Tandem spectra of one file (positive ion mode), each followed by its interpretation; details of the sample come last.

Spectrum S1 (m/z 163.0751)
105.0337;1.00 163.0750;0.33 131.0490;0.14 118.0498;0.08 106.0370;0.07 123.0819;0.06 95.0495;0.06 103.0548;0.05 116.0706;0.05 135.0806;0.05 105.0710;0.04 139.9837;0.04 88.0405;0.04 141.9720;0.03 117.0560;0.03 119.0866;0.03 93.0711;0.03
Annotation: C10H11O2+; most likely C10H10O2 as [M+H]+. No structure assigned. A better scan would help confirm this. Confidence 0.83. Observed at 3 s.
Chance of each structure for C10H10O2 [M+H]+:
  0.22 Allyl benzoate, C=CCOC(=O)c1ccccc1
  0.14 Benzoylacetone, CC(=O)CC(=O)c1ccccc1
  0.05 Methylcinnamate, COC(=O)C=Cc1ccccc1
  0.59 none of these
Peaks:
  95.0495 C6H7O+ (C4H4O lost)
  103.0548 C8H7+ (C2H4O2 lost)
  105.0337 C7H5O+ (C3H6O lost)
  131.0490 C9H7O+ (CH4O lost)
  163.0750 C10H11O2+ precursor

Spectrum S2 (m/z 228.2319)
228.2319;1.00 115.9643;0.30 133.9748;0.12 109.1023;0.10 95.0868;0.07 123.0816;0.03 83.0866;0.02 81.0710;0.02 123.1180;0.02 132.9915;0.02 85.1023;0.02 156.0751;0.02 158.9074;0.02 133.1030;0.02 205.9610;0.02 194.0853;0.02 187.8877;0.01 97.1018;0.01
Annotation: The ion is C14H30NO+. A better scan would help confirm this. Observed at 4 s.

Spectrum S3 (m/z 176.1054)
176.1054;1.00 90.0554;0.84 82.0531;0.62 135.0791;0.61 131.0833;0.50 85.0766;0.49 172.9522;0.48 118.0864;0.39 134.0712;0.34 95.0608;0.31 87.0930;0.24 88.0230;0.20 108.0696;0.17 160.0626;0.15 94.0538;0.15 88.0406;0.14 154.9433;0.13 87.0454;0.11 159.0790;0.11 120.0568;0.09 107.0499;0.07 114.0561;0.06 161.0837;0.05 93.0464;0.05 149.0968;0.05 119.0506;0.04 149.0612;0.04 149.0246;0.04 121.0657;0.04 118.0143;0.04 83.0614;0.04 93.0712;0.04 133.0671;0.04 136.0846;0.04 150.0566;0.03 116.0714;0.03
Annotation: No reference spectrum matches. Formula: undetermined. Losses from the precursor: NH3 to 159.0790, CH3NO to 131.0833. Fragments with one fitting formula: 134.0712 C7H8N3+, 85.0766 C4H9N2+. Observed at 5 s.

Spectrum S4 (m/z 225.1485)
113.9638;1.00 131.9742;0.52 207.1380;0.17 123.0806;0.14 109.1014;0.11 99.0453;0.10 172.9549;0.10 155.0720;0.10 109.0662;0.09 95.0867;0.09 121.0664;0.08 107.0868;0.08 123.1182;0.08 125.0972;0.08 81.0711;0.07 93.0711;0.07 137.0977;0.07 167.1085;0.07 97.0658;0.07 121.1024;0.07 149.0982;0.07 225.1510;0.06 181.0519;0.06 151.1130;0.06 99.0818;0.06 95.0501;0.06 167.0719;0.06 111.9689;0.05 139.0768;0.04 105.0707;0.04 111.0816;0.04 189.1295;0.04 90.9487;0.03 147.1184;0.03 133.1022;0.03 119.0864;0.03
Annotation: The ion is C13H21O3+. A better scan would help confirm this. Much of the strong signal is not assigned to this ion. Observed at 5 s.

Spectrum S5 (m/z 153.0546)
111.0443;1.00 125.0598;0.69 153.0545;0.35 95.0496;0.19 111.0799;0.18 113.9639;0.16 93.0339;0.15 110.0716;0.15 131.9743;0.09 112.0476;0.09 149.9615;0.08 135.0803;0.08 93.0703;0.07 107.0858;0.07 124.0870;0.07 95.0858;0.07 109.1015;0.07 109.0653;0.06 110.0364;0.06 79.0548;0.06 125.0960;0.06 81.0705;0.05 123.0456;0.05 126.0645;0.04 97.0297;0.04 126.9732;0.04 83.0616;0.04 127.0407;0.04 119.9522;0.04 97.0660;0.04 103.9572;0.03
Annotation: C8H9O3+; most likely C8H8O3 as [M+H]+. No structure assigned. Confidence 0.72. Observed at 5 s.
Peaks:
  79.0548 C6H7+ (C2H2O3 lost)
  81.0705 C6H9+ (C2O3 lost)
  93.0339 C6H5O+ (C2H4O2 lost)
  95.0496 C6H7O+ (C2H2O2 lost)
  109.0653 C7H9O+ (CO2 lost)
  111.0443 C6H7O2+ (C2H2O lost)
  125.0598 C7H9O2+ (CO lost)
  153.0545 C8H9O3+ precursor

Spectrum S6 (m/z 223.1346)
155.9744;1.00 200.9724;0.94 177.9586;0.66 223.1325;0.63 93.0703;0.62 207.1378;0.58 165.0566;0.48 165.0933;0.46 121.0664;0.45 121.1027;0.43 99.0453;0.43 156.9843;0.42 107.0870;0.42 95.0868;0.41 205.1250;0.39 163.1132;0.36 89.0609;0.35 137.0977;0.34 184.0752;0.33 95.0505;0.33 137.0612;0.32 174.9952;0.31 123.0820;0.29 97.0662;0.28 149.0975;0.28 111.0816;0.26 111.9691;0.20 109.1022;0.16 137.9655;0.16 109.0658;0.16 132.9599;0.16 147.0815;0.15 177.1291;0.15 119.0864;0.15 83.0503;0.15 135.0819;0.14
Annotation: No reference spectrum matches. Formula: undetermined. Losses from the precursor: H2O to 205.1250, CH2O2 to 177.1291, C2H4O2 to 163.1132. Fragments with one fitting formula: 93.0703 C7H9+. Observed at 6 s.

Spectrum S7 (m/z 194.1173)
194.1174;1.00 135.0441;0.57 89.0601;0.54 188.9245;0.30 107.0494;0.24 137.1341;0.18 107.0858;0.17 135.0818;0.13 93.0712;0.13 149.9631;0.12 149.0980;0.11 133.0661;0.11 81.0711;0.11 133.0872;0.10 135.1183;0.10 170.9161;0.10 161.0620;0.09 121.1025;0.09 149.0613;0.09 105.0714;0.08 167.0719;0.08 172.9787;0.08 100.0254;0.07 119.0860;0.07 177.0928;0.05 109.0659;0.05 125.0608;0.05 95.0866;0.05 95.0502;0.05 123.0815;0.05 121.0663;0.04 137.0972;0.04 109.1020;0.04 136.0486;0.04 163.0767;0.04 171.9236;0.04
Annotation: The ion is C11H16NO2+. Observed at 6 s.

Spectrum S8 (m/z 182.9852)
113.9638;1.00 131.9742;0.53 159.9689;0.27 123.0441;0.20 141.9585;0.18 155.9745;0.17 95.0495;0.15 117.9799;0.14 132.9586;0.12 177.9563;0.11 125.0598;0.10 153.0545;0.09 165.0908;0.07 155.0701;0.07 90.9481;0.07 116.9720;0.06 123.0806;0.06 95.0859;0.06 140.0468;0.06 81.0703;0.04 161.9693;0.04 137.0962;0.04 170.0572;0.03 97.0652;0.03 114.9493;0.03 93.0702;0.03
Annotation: Likely iron adduct ion: FeC5H7N2O2+. Confidence 0.78. Observed at 8 s.

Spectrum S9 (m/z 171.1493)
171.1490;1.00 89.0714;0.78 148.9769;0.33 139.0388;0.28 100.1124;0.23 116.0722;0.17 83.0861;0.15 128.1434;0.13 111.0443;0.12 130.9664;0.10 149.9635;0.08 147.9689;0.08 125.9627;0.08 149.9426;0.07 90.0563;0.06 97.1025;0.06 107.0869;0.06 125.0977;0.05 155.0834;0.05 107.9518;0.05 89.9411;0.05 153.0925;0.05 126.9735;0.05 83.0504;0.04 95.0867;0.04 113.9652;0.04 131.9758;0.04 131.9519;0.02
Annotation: Tentative composition C9H19N2O+. Confidence 0.63. Observed at 8 s.
Peaks:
  83.0861 C6H11+ (C3H8N2O lost)
  89.0714 C3H9N2O+ (C6H10 lost)
  100.1124 C6H14N+ (C3H5NO lost)
  128.1434 C8H18N+ (HNCO lost)
  171.1490 C9H19N2O+ precursor

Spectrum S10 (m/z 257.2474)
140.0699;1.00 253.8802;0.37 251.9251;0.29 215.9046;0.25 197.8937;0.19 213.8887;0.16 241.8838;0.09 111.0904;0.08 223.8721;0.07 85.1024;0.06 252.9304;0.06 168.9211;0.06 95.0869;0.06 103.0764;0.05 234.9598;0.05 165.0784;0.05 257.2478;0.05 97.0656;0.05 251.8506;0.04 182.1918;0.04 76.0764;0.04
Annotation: Tentative composition C16H33O2+. This spectrum alone may not be enough to confirm it. Much of the strong signal is not assigned to this ion. Observed at 8 s.

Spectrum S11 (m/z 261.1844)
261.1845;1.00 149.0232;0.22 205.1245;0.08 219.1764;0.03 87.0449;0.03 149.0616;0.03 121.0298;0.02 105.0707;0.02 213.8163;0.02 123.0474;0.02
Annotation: Tentative composition C17H25O2+. A better scan would help confirm this. Observed at 10 s.

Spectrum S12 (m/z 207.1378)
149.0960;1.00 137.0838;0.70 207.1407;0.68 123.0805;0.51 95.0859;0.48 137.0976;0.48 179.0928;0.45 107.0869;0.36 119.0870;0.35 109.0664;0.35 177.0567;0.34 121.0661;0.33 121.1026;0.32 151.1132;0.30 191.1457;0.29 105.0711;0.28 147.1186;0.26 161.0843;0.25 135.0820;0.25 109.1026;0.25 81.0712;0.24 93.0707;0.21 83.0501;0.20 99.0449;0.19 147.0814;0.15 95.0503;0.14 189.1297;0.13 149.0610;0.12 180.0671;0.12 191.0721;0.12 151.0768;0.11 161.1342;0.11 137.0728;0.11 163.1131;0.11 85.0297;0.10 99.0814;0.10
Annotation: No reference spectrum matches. Formula: undetermined. Fragments with one fitting formula: 95.0859 C7H11+. Observed at 11 s.

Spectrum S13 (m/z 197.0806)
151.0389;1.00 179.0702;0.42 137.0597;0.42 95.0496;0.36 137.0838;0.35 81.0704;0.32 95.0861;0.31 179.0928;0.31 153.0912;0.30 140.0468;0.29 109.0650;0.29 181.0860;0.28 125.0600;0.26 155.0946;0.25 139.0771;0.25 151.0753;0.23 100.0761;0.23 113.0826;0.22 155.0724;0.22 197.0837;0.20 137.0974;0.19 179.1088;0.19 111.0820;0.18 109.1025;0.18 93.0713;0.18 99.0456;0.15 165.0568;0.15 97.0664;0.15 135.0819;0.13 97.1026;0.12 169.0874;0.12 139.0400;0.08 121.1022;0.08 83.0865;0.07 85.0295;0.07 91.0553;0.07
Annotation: [M+H]+ of C10H12O4; best candidate, uncertain: Cantharidin, CC12C(=O)OC(=O)C1(C)C1CCC2O1. Confidence 0.57. Observed at 11 s.
Chance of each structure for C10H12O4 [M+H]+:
  0.57 Cantharidin, CC12C(=O)OC(=O)C1(C)C1CCC2O1
  0.06 Simple Pyrone 3, COc1cc(=O)oc(C2(C)CO2)c1C
  0.37 none of these
Peaks:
  81.0704 C6H9+
  83.0865 C6H11+
  95.0496 C6H7O+
  95.0861 C7H11+
  109.0650 C7H9O+ (C3H4O3 lost)
  125.0600 C7H9O2+ (C3H4O2 lost)
  137.0597 C8H9O2+ (C2H4O2 lost)
  140.0468 C7H8O3+•
  151.0389 C8H7O3+ (C2H6O lost)
  151.0753 C9H11O2+ (CH2O2 lost)
  179.0702 C10H11O3+ (H2O lost)

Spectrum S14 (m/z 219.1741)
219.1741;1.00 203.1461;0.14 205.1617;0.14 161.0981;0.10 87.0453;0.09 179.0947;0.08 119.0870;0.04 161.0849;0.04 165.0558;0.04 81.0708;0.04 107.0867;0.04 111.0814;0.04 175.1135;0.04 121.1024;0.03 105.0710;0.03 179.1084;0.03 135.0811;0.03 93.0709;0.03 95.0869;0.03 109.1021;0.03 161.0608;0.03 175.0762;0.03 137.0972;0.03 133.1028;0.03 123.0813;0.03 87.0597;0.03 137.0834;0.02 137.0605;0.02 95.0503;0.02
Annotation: Tentative composition C15H23O+. Observed at 11 s.

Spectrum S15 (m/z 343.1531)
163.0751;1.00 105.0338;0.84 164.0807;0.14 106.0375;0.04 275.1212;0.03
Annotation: [M+H]+ of C20H22O5; probably Di(propylene glycol) dibenzoate, CC(COCC(C)OC(=O)c1ccccc1)OC(=O)c1ccccc1 or a near isomer. Confidence 0.84. Observed at 12 s.
Chance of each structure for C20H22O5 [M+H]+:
  0.31 Di(propylene glycol) dibenzoate, CC(COCC(C)OC(=O)c1ccccc1)OC(=O)c1ccccc1
  0.11 2-(2-benzoyloxypropoxy)propyl benzoate, CC(COC(=O)c1ccccc1)OCC(C)OC(=O)c1ccccc1
  0.10 3-(3-benzoyloxypropoxy)propyl benzoate, O=C(OCCCOCCCOC(=O)c1ccccc1)c1ccccc1
  0.09 2-(1-benzoyloxypropan-2-yloxy)propyl benzoate, CC(COC(=O)c1ccccc1)OC(C)COC(=O)c1ccccc1
  0.39 none of these
Peaks:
  105.0338 C7H5O+
  163.0751 C10H11O2+

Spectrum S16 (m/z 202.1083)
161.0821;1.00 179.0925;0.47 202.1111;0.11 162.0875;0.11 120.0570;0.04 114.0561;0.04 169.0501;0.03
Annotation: The ion is C10H12N5+. A better scan would help confirm this. Confidence 0.96. Observed at 12 s.
Peaks:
  161.0821 C8H9N4+ (C2H3N lost)
  202.1111 C10H12N5+ precursor

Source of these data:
Source given for the study: drinking fountain
Mass spectrometer: Q Exactive
Preparation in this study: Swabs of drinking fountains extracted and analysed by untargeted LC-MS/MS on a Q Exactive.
Setting: public drinking fountain
Material: drinking fountain swab
Title: Wide MS Course Human Habitat Group 5
MassIVE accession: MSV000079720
